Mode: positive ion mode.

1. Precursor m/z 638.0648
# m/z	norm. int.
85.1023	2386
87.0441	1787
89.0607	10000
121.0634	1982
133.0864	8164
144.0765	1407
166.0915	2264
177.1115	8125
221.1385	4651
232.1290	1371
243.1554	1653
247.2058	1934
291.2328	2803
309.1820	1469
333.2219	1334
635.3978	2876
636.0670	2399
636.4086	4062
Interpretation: Low-mass fragments fit 133.0864 C6H13O3+, 87.0441 C4H7O2+. Often a marker: 133.0864 (polyethylene glycol unit); isomers are possible. It comes off at 6.1 min.

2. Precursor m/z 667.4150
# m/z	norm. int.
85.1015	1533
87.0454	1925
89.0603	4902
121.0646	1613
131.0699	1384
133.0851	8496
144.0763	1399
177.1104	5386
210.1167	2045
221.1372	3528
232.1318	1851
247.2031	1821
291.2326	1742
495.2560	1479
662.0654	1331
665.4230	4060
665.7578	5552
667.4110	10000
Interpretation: Low-mass fragments fit 89.0603 C4H9O2+, 85.1015 C6H13+. Often a marker: 89.0603 (polyethylene glycol unit); isomers are possible. It comes off at 6.2 min.

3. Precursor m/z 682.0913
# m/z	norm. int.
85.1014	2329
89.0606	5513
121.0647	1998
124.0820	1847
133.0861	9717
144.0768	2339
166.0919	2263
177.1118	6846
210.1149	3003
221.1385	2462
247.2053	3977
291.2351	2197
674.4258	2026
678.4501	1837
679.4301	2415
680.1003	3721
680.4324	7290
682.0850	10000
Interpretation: Low-mass fragments fit 133.0861 C6H13O3+, 89.0606 C4H9O2+, 85.1014 C6H13+. Often a marker: 133.0861 (polyethylene glycol unit), 89.0606 (polyethylene glycol unit); isomers are possible. It comes off at 6.2 min.

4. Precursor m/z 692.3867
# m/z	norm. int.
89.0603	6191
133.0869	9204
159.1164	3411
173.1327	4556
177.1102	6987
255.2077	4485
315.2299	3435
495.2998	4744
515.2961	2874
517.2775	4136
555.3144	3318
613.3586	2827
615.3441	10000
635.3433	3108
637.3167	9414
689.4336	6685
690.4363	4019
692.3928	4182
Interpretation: Best ion formula, uncertain: C33H58NO14+. A better scan would help confirm this. It comes off at 6.1 min.

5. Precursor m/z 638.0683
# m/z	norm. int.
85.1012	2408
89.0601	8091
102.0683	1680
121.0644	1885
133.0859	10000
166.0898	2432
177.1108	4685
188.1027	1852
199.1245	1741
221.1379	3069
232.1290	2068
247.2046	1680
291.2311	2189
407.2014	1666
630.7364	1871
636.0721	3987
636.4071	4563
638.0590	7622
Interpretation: Low-mass fragments fit 89.0601 C4H9O2+, 85.1012 C6H13+. Often a marker: 89.0601 (polyethylene glycol unit); isomers are possible. It comes off at 6.2 min.

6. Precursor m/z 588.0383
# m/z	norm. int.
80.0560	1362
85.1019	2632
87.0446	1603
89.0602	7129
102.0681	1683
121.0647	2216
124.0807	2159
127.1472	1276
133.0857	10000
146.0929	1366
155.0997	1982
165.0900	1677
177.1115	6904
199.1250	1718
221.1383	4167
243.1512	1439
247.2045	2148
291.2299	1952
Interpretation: Low-mass fragments fit 89.0602 C4H9O2+, 87.0446 C4H7O2+, 85.1019 C6H13+. Often a marker: 89.0602 (polyethylene glycol unit); isomers are possible. It comes off at 6.2 min.

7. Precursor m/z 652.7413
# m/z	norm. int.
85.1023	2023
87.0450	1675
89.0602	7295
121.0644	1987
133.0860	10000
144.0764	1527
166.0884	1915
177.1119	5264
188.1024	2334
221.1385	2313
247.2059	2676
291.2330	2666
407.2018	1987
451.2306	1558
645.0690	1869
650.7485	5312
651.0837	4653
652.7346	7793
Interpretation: Low-mass fragments fit 133.0860 C6H13O3+, 89.0602 C4H9O2+. Often a marker: 133.0860 (polyethylene glycol unit), 89.0602 (polyethylene glycol unit); isomers are possible. It comes off at 6.2 min.

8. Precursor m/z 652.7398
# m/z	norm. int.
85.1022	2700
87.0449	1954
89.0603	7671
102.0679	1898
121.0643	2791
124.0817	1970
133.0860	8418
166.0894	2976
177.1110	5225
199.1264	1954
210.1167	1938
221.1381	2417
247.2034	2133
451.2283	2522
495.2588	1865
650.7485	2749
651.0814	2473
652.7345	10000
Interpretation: Low-mass fragments fit 133.0860 C6H13O3+, 89.0603 C4H9O2+, 87.0449 C4H7O2+. Often a marker: 133.0860 (polyethylene glycol unit), 89.0603 (polyethylene glycol unit); isomers are possible. It comes off at 6.2 min.

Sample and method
Organism or sample type: Homo sapiens
MS platform: maXis
Study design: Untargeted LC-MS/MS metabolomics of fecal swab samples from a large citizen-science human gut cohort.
Clinical group: unhealthy (not otherwise specified)
Material: feces
Extract: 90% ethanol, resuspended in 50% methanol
Data set: AmericanGut3K dataset
Keywords: Fecal
Accession: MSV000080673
